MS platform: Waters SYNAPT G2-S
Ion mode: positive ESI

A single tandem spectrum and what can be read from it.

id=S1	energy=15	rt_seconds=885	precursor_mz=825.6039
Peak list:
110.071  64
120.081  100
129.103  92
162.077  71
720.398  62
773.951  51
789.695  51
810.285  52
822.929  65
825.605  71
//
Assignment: Tentative composition C46H86N2O8P+. This ion alone may not settle the call. The spectrum may be mixed.
